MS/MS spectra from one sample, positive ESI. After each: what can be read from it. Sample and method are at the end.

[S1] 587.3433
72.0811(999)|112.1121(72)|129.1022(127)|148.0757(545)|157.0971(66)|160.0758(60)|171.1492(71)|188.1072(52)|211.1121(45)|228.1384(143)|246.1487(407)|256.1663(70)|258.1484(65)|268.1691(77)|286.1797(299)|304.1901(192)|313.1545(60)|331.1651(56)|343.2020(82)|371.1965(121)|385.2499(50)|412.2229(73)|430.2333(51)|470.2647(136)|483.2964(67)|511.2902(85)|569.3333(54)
Likely formula C31H46N4O7 ([M+H]+, ion C31H47N4O7+). RT = 604 s.
Peak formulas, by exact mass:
  72.0811 = C4H10N+
  112.1121 = C7H14N+
  129.1022 = C6H13N2O+
  148.0757 = C9H10NO+
  157.0971 = C7H13N2O2+
  160.0758 = C10H10NO+
  171.1492 = C9H19N2O+
  188.1072 = C12H14NO+
  211.1121 = C15H15O+
  228.1384 = C15H18NO+
  246.1487 = C15H20NO2+
  256.1663 = C12H22N3O3+
  258.1484 = C16H20NO2+
  268.1691 = C18H22NO+
  286.1797 = C18H24NO2+
  304.1901 = C18H26NO3+
  313.1545 = C18H21N2O3+
  331.1651 = C18H23N2O4+
  343.2020 = C20H27N2O3+
  371.1965 = C21H27N2O4+
  385.2499 = C23H33N2O3+
  412.2229 = C23H30N3O4+
  430.2333 = C23H32N3O5+
  470.2647 = C26H36N3O5+
  483.2964 = C27H39N4O4+
  511.2902 = C28H39N4O5+ (loss of C3H8O2)
  569.3333 = C31H45N4O6+ (loss of H2O)

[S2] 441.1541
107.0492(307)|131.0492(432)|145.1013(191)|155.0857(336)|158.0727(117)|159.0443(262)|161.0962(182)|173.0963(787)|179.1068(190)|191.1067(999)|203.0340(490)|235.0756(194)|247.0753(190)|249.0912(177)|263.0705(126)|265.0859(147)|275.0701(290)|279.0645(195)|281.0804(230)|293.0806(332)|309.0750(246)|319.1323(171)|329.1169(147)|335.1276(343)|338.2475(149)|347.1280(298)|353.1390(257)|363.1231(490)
Probably not a sample metabolite as such: calcium adduct ion, CaC16H30N2O8Na+. RT = 605 s

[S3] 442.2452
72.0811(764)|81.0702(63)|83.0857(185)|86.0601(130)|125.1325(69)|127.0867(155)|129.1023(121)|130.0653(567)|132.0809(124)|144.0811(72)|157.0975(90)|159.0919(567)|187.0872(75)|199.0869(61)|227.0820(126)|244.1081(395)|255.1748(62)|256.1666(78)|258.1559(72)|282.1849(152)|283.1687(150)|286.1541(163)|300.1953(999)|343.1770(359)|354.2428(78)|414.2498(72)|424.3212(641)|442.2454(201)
By mass alone: 159.0919 C10H11N2+, 157.0975 C7H13N2O2+, 144.0811 C10H10N+, 132.0809 C9H10N+, 130.0653 C9H8N+, 129.1023 C6H13N2O+, 127.0867 C6H11N2O+, 125.1325 C9H17+, 86.0601 C4H8NO+, 83.0857 C6H11+, 81.0702 C6H9+, 72.0811 C4H10N+. Often a marker: 159.0919 (tryptophan immonium), 130.0653 (indole methylene); isomers are possible. No confident formula. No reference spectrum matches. RT = 615 s

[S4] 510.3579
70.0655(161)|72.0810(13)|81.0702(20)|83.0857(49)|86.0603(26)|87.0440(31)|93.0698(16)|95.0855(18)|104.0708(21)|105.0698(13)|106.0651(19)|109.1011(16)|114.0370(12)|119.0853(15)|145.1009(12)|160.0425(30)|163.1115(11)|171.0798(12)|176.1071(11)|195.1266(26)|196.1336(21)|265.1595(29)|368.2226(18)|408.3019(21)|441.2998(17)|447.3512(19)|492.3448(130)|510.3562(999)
Best ion formula, uncertain: C32H48NO4+. RT = 616 s.
Peak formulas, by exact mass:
  70.0655 = C4H8N+
  72.0810 = C4H10N+
  81.0702 = C6H9+
  83.0857 = C6H11+
  86.0603 = C4H8NO+
  87.0440 = C4H7O2+
  93.0698 = C7H9+
  95.0855 = C7H11+
  104.0708 = C4H10NO2+
  105.0698 = C8H9+
  106.0651 = C7H8N+
  109.1011 = C8H13+
  119.0853 = C9H11+
  145.1009 = C11H13+
  163.1115 = C11H15O+
  171.0798 = C12H11O+
  176.1071 = C11H14NO+
  196.1336 = C11H18NO2+
  265.1595 = C19H21O+
  368.2226 = C23H30NO3+
  408.3019 = C28H40O2+•
  441.2998 = C28H41O4+ (loss of C4H7N)
  447.3512 = C31H45NO+•
  510.3562 = C32H48NO4+ (precursor)

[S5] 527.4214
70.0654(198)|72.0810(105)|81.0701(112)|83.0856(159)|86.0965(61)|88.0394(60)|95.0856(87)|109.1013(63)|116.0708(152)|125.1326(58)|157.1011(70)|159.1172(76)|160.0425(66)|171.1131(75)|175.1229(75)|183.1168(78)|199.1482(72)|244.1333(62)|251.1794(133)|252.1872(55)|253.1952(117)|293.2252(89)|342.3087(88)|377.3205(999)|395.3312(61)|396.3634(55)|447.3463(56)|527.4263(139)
Candidate ion formulas, none certain: C33H55N2O3+ (score 0.75, explains 92%). Top candidate: [M+H]+ of C33H54N2O3. Assuming C33H55N2O3+: peaks explained: 396.3634 C28H46N+, 395.3312 C28H43O+, 377.3205 C28H41+, 293.2252 C22H29+, 253.1952 C19H25+, 251.1794 C19H23+, 244.1333 C15H18NO2+, 199.1482 C15H19+, 183.1168 C14H15+, 175.1229 C11H15N2+, 171.1131 C8H15N2O2+, 159.1172 C12H15+, 157.1011 C12H13+, 125.1326 C9H17+, 116.0708 C5H10NO2+, 109.1013 C8H13+, 95.0856 C7H11+, 88.0394 C3H6NO2+, 86.0965 C5H12N+, 83.0856 C6H11+, 81.0701 C6H9+, 72.0810 C4H10N+, 70.0654 C4H8N+. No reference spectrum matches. RT = 610 s

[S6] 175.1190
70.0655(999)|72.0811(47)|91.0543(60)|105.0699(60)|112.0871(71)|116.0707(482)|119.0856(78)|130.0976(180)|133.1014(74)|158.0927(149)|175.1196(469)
Tentatively Arginine, NC(N)=NCCCC(N)C(=O)O (C6H14N4O2, [M+H]+). Class: Carboxylic acids and derivatives. RT = 629 s.
Structure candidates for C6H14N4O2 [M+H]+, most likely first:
  Arginine, NC(N)=NCCCC(N)C(=O)O (0.64)
  other (0.36)
Peak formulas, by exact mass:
  70.0655 = C4H8N+
  72.0811 = C4H10N+
  112.0871 = C5H10N3+ (loss of CH5NO2)
  116.0707 = C5H10NO2+ (loss of CH5N3)
  130.0976 = C5H12N3O+ (loss of CH3NO)
  158.0927 = C6H12N3O2+ (loss of NH3)
  175.1196 = C6H15N4O2+ (precursor)

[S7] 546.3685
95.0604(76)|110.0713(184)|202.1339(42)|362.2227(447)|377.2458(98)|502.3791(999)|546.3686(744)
Precursor loses CO2 to 502.3791. By mass alone: 110.0713 C5H8N3+, 95.0604 C5H7N2+. Often a marker: 110.0713 (histidine immonium); isomers are possible. Candidate ion formulas, none certain: C34H48N3O3+ (score 0.32, explains 100%). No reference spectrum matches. RT = 600 s

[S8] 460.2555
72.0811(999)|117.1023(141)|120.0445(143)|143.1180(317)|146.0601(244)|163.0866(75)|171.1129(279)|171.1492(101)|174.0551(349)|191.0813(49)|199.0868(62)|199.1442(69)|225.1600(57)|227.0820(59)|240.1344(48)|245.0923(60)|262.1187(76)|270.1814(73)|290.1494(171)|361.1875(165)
Likely formula C23H33N5O5 ([M+H]+, ion C23H34N5O5+). RT = 620 s.
Structure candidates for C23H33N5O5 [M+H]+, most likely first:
  CC1NC(=O)C(CC(=O)c2ccccc2N)NC(=O)C(C(C)C)NC(=O)C(C(C)C)NC1=O (in silico) (0.12)
  other (0.88)
Peak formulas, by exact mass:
  72.0811 = C4H10N+
  117.1023 = C5H13N2O+
  120.0445 = C7H6NO+
  143.1180 = C7H15N2O+
  146.0601 = C9H8NO+
  163.0866 = C9H11N2O+
  171.1129 = C8H15N2O2+
  171.1492 = C9H19N2O+
  174.0551 = C10H8NO2+
  191.0813 = C10H11N2O2+
  199.0868 = C12H11N2O+
  199.1442 = C10H19N2O2+
  225.1600 = C12H21N2O2+
  227.0820 = C13H11N2O2+
  240.1344 = C11H18N3O3+
  245.0923 = C13H13N2O3+
  262.1187 = C13H16N3O3+
  270.1814 = C13H24N3O3+
  290.1494 = C15H20N3O3+
  361.1875 = C18H25N4O4+ (loss of C5H9NO)

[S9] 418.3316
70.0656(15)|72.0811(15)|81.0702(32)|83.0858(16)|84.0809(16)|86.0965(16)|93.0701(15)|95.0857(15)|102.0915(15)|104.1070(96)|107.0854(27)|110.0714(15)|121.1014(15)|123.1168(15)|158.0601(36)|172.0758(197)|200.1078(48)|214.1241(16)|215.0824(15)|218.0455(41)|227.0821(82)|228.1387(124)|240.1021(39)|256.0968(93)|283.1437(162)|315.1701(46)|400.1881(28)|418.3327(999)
Best ion formula, uncertain: C26H44NO3+. RT = 615 s.
Peak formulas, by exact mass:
  70.0656 = C4H8N+
  72.0811 = C4H10N+
  81.0702 = C6H9+
  83.0858 = C6H11+
  84.0809 = C5H10N+
  86.0965 = C5H12N+
  93.0701 = C7H9+
  95.0857 = C7H11+
  102.0915 = C5H12NO+
  104.1070 = C5H14NO+
  107.0854 = C8H11+
  121.1014 = C9H13+
  123.1168 = C9H15+
  158.0601 = C10H8NO+
  172.0758 = C11H10NO+
  200.1078 = C13H14NO+
  228.1387 = C15H18NO+
  418.3327 = C26H44NO3+ (precursor)

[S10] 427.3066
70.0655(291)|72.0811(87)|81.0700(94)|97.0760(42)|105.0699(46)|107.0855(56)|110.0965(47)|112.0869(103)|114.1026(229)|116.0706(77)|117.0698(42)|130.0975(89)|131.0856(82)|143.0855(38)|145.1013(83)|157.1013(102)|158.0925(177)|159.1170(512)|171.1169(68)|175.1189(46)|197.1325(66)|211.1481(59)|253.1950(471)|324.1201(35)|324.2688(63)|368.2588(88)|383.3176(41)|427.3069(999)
Candidate ion formulas, none certain: C25H39N4O2+ (score 0.84, explains 100%). Top candidate: [M+H]+ of C25H38N4O2. Assuming C25H39N4O2+: main product ions: 383.3176 C24H39N4+, 368.2588 C24H34NO2+, 324.2688 C23H34N+, 253.1950 C19H25+, 211.1481 C16H19+, 197.1325 C15H17+, 175.1189 C6H15N4O2+, 171.1169 C13H15+, 159.1170 C12H15+, 158.0925 C6H12N3O2+, 157.1013 C12H13+, 145.1013 C11H13+, 143.0855 C11H11+, 131.0856 C10H11+, 130.0975 C5H12N3O+, 117.0698 C9H9+, 116.0706 C5H10NO2+, 114.1026 C5H12N3+, 112.0869 C5H10N3+, 110.0965 C7H12N+, 107.0855 C8H11+, 105.0699 C8H9+, 97.0760 C5H9N2+, 81.0700 C6H9+, 72.0811 C4H10N+, 70.0655 C4H8N+. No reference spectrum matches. RT = 627 s

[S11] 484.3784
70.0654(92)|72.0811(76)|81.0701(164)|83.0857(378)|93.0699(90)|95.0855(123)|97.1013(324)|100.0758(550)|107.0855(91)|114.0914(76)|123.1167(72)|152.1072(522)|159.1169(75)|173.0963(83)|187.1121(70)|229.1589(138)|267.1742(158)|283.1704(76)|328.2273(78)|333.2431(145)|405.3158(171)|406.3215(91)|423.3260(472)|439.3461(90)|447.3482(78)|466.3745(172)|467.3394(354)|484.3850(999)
Candidate ion formulas, none certain: C31H50NO3+ (score 0.85, explains 95%). Assuming C31H50NO3+: peaks explained: 423.3260 C29H43O2+, 405.3158 C29H41O+, 333.2431 C21H33O3+, 328.2273 C21H30NO2+, 283.1704 C19H23O2+, 267.1742 C19H23O+, 229.1589 C16H21O+, 187.1121 C13H15O+, 173.0963 C12H13O+, 159.1169 C12H15+, 152.1072 C9H14NO+, 123.1167 C9H15+, 114.0914 C6H12NO+, 107.0855 C8H11+, 100.0758 C5H10NO+, 97.1013 C7H13+, 95.0855 C7H11+, 93.0699 C7H9+, 83.0857 C6H11+, 81.0701 C6H9+, 72.0811 C4H10N+, 70.0654 C4H8N+. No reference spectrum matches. RT = 611 s

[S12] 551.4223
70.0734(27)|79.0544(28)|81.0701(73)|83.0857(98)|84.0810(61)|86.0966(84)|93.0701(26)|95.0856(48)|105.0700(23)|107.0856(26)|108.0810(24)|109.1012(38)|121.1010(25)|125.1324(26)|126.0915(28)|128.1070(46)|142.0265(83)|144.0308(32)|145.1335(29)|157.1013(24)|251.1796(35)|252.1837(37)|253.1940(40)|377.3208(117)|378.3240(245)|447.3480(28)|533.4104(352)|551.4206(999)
Precursor loses H2O to 533.4104. Candidate ion formulas, none certain: C35H55N2O3+ (score 0.52, explains 88%). Top candidate: [M+H]+ of C35H54N2O3. Assuming C35H55N2O3+: assigned ions: 533.4104 C35H53N2O2+, 377.3208 C28H41+, 253.1940 C19H25+, 251.1796 C19H23+, 157.1013 C12H13+, 145.1335 C7H17N2O+, 128.1070 C7H14NO+, 126.0915 C7H12NO+, 125.1324 C9H17+, 121.1010 C9H13+, 109.1012 C8H13+, 108.0810 C7H10N+, 107.0856 C8H11+, 105.0700 C8H9+, 95.0856 C7H11+, 93.0701 C7H9+, 86.0966 C5H12N+, 84.0810 C5H10N+, 83.0857 C6H11+, 81.0701 C6H9+, 79.0544 C6H7+. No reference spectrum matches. RT = 622 s

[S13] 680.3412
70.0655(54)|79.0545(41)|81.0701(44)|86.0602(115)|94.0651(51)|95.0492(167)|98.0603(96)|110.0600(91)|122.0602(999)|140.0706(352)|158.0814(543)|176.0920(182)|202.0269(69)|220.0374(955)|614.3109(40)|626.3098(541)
Precursor loses 3 H2O to 626.3098. By mass alone: 158.0814 C7H12NO3+, 140.0706 C7H10NO2+, 122.0602 C7H8NO+, 110.0600 C6H8NO+, 98.0603 C5H8NO+, 95.0492 C6H7O+, 94.0651 C6H8N+, 86.0602 C4H8NO+, 70.0655 C4H8N+. Candidate ion formulas, none certain: C38H50NO10+ (score 0.22, explains 100%). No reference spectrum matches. RT = 620 s

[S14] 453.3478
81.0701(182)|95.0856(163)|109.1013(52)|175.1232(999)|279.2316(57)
Best ion formula, uncertain: C29H45N2O2+. RT = 613 s.
Peak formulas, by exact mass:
  81.0701 = C6H9+
  95.0856 = C7H11+
  109.1013 = C8H13+
  175.1232 = C11H15N2+
  279.2316 = C18H31O2+

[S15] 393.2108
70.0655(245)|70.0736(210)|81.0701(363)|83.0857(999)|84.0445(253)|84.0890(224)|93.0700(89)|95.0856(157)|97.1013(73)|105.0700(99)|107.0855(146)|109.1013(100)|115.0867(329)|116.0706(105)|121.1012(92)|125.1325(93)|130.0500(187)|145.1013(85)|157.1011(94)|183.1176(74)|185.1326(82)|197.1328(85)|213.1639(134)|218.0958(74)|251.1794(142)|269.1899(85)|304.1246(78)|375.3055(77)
By mass alone: 157.1011 C12H13+, 145.1013 C11H13+, 130.0500 C5H8NO3+, 125.1325 C9H17+, 121.1012 C9H13+, 116.0706 C5H10NO2+, 115.0867 C5H11N2O+, 109.1013 C8H13+, 107.0855 C8H11+, 105.0700 C8H9+, 97.1013 C7H13+, 95.0856 C7H11+, 93.0700 C7H9+, 84.0445 C4H6NO+, 83.0857 C6H11+, 81.0701 C6H9+, 70.0655 C4H8N+. Often a marker: 84.0445 (glutamate or glutamine fragment), 70.0655 (proline immonium); isomers are possible. No confident formula. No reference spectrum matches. RT = 605 s

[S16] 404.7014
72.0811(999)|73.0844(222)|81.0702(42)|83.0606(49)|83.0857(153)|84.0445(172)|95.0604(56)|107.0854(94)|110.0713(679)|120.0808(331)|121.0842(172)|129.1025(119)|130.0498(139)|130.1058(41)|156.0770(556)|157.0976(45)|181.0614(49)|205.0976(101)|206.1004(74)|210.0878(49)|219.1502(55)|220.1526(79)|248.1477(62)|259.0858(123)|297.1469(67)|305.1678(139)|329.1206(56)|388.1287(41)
By mass alone: 156.0770 C6H10N3O2+, 130.0498 C5H8NO3+, 129.1025 C6H13N2O+, 120.0808 C8H10N+, 110.0713 C5H8N3+, 107.0854 C8H11+, 95.0604 C5H7N2+, 84.0445 C4H6NO+, 83.0857 C6H11+, 72.0811 C4H10N+. Often a marker: 120.0808 (phenylalanine immonium), 110.0713 (histidine immonium), 84.0445 (glutamate or glutamine fragment); isomers are possible. No confident formula. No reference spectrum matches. RT = 621 s

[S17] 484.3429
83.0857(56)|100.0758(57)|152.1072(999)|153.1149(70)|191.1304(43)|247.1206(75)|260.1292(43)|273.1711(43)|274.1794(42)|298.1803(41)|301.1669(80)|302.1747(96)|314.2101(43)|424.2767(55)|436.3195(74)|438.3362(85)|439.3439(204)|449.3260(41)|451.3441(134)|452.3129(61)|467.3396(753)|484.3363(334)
Best ion formula, uncertain: C30H46NO4+. RT = 614 s.
Peak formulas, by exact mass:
  83.0857 = C6H11+
  100.0758 = C5H10NO+
  152.1072 = C9H14NO+
  260.1292 = C15H18NO3+
  274.1794 = C17H24NO2+
  298.1803 = C19H24NO2+
  302.1747 = C18H24NO3+
  314.2101 = C20H28NO2+
  436.3195 = C29H42NO2+ (loss of CH4O2)
  438.3362 = C29H44NO2+ (loss of CH2O2)
  439.3439 = C29H45NO2+•
  467.3396 = C30H45NO3+•

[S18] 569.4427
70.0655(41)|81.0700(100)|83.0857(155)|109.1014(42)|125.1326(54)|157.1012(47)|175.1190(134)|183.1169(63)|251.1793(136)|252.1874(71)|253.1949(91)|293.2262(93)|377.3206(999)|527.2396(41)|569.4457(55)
Candidate ion formulas, none certain: C32H62N2O4P+ (score 0.65, explains 90%); C34H57N4O3+ (score 0.31, explains 96%). Top candidate: [M+H]+ of C32H61N2O4P. Assuming C32H62N2O4P+: main product ions: 293.2262 C22H29+, 253.1949 C19H25+, 251.1793 C19H23+, 183.1169 C14H15+, 157.1012 C12H13+, 125.1326 C9H17+, 109.1014 C8H13+, 83.0857 C6H11+, 81.0700 C6H9+, 70.0655 C4H8N+. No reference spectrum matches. RT = 628 s

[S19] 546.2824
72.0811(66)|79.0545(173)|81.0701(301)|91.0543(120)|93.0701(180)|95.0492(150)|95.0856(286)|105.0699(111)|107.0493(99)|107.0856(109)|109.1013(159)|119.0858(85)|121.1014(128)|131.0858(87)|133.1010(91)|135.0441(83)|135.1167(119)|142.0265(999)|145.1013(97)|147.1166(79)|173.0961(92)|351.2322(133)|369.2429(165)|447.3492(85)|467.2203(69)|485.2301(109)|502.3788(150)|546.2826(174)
Likely formula C26H44NO9P ([M+H]+, ion C26H45NO9P+). Class: Organic phosphoric acids and derivatives. RT = 607 s.
Peak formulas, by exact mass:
  72.0811 = C4H10N+
  79.0545 = C6H7+
  81.0701 = C6H9+
  91.0543 = C7H7+
  93.0701 = C7H9+
  95.0492 = C6H7O+
  95.0856 = C7H11+
  105.0699 = C8H9+
  107.0493 = C7H7O+
  107.0856 = C8H11+
  109.1013 = C8H13+
  119.0858 = C9H11+
  121.1014 = C9H13+
  131.0858 = C10H11+
  133.1010 = C10H13+
  135.0441 = C8H7O2+
  135.1167 = C10H15+
  142.0265 = C2H9NO4P+
  145.1013 = C11H13+
  147.1166 = C11H15+
  173.0961 = C12H13O+
  351.2322 = C24H31O2+
  369.2429 = C24H33O3+
  467.2203 = C24H36O7P+ (loss of C2H9NO2)
  485.2301 = C24H38O8P+ (loss of C2H7NO)
  546.2826 = C26H45NO9P+ (precursor)

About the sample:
Sample origin: Ampelomyces
Acquired on: Q Exactive
Time: 1 month
Extract: methanol-water (1:1)
Method: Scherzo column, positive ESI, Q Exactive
Material: fungal Mycelia
Study: Tomato Endophyte Positive Mode
Keywords: Tomato, Endophyte
MassIVE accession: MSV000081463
